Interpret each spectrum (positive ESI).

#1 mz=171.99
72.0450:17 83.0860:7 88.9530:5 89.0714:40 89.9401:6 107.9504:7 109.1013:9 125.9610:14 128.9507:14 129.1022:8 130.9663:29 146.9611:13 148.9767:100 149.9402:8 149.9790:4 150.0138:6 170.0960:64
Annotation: Probably not a sample metabolite as such: iron adduct ion, FeC2H9N2O2Na+. tR 492 s.

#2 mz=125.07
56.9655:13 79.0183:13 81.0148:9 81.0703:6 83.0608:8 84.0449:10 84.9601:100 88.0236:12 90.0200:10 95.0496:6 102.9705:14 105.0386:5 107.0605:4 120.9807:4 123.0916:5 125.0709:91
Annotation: Fragments with one fitting formula: 95.0496 C6H7O+, 84.0449 C4H6NO+, 83.0608 C4H7N2+, 81.0703 C6H9+, 79.0183 C5H3O+. No formula scored well. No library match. tR 493 s.

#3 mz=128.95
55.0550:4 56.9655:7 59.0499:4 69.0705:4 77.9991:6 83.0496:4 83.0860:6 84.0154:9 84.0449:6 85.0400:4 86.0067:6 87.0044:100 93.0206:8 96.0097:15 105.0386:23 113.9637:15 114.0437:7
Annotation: No formula scored well. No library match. tR 493 s.

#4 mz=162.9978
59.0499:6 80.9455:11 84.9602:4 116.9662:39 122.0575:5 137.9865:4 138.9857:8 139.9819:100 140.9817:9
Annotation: Likely inorganic or metal-containing ion. tR 494 s.

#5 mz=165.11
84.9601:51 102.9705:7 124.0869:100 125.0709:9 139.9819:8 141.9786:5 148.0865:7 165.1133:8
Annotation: No formula scored well. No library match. tR 495 s.

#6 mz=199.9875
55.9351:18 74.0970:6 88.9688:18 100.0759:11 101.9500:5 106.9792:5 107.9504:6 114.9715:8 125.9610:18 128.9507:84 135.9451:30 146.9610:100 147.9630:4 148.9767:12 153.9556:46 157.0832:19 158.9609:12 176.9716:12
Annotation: Likely inorganic or metal-containing ion. tR 496 s.

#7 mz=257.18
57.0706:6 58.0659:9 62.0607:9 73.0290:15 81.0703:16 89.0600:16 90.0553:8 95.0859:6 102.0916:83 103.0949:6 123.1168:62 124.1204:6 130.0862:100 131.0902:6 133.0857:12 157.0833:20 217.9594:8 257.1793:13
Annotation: Fragments with one fitting formula: 95.0859 C7H11+, 81.0703 C6H9+, 58.0659 C3H8N+. No formula scored well. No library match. tR 496 s.

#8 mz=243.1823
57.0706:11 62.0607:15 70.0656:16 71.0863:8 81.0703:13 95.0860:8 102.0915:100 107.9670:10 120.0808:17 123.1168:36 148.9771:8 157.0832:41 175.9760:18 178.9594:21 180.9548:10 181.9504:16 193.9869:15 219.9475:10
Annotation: Fragments with one fitting formula: 123.1168 C9H15+, 120.0808 C8H10N+, 102.0915 C5H12NO+, 95.0860 C7H11+, 81.0703 C6H9+, 71.0863 C5H11+, 70.0656 C4H8N+, 62.0607 C2H8NO+, 57.0706 C4H9+. No formula scored well. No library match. tR 497 s.

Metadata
Sample origin: Nostoc punctiforme
Acquired on: Q Exactive
Preparation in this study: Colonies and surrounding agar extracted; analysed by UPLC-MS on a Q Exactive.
Run details: medium: BG110 agar (no nitrogen); strain: ATCC 29133 (PCC 73102); extract: colony and surrounding agar; genotype: pks2 knockout
Project: Nostoc punctiforme ATCC 29133
